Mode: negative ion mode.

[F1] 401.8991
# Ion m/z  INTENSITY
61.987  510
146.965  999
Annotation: Likely salt cluster ion: N5O15Na4-. Elutes at 826 s. Energy setting: 30.

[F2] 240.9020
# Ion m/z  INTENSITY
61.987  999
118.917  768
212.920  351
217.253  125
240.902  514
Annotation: Likely inorganic or metal-containing ion. Elutes at 826 s. Energy setting: 30.

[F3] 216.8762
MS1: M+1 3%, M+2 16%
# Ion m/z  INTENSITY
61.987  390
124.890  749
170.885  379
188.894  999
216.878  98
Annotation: Likely inorganic or metal-containing ion. Elutes at 826 s. Energy setting: 30.

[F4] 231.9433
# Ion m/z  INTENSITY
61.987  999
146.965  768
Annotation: Likely salt cluster ion: N3O9Na2-. Elutes at 827 s. Energy setting: 30.

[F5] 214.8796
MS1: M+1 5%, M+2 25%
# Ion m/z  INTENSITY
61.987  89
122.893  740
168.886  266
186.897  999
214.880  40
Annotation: Likely inorganic or metal-containing ion. Elutes at 828 s. Energy setting: 30.

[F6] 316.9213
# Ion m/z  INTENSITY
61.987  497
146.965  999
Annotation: Likely salt cluster ion: N4O12Na3-. A better scan would help confirm this. Elutes at 828 s. Energy setting: 30.

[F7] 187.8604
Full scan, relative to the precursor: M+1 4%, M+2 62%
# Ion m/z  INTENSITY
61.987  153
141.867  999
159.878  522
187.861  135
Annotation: Likely inorganic or metal-containing ion. Elutes at 828 s. Energy setting: 30.

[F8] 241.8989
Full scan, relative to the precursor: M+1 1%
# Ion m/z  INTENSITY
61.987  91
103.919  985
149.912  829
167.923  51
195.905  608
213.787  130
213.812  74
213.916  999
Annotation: Likely inorganic or metal-containing ion. Elutes at 829 s. Energy setting: 30.

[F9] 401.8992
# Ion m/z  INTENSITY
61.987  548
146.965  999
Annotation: Likely salt cluster ion: N5O15Na4-. Elutes at 829 s. Energy setting: 30.

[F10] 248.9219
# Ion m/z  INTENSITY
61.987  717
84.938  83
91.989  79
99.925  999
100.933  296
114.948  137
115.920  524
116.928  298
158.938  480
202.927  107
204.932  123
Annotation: Likely inorganic or metal-containing ion. Elutes at 829 s. Energy setting: 30.

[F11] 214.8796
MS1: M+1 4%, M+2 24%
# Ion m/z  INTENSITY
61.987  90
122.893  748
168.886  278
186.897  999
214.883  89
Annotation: Likely inorganic or metal-containing ion. Elutes at 831 s. Energy setting: 30.

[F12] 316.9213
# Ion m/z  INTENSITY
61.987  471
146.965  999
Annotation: Likely salt cluster ion: N4O12Na3-. Elutes at 831 s. Energy setting: 30.

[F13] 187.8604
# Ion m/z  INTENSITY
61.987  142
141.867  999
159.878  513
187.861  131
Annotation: Likely inorganic or metal-containing ion. Elutes at 832 s. Energy setting: 30.

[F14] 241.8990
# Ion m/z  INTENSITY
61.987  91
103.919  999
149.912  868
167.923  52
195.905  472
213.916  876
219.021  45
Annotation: Likely inorganic or metal-containing ion. Elutes at 832 s. Energy setting: 30.

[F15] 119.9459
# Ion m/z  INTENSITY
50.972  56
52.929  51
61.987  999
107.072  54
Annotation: Likely inorganic or metal-containing ion. Elutes at 833 s. Energy setting: 30.

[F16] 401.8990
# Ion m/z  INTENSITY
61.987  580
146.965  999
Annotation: Likely inorganic or metal-containing ion. Elutes at 833 s. Energy setting: 30.

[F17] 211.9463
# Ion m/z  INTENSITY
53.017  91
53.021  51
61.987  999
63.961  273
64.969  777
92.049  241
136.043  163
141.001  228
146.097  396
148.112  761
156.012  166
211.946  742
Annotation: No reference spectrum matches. Formula: undetermined. The spectrum may be mixed. Elutes at 833 s. Energy setting: 30.

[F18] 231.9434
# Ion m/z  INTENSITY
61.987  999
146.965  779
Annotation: Likely inorganic or metal-containing ion. Elutes at 834 s. Energy setting: 30.

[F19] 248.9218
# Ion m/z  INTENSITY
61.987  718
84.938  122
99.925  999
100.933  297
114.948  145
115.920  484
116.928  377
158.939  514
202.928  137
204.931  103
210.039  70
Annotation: Likely inorganic or metal-containing ion. Elutes at 834 s. Energy setting: 30.

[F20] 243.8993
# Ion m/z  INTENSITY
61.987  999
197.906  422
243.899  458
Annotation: Likely inorganic or metal-containing ion. A better scan would help confirm this. Elutes at 834 s. Energy setting: 30.

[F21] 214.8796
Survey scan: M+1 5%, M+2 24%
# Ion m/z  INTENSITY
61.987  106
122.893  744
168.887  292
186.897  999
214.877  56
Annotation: Likely inorganic or metal-containing ion. Elutes at 834 s. Energy setting: 30.

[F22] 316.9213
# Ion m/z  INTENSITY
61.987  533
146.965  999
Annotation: Likely salt cluster ion: N4O12Na3-. Elutes at 835 s. Energy setting: 30.

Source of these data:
Organism: Arabidopsis thaliana
MS platform: Thermo Q Exactive HF hybrid Orbitrap
Preparation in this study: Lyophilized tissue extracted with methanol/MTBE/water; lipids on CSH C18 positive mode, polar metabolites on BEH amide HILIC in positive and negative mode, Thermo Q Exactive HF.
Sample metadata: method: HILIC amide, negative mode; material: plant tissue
Data set: Arabidopsis Nit1 knockout metabolomics
Accession: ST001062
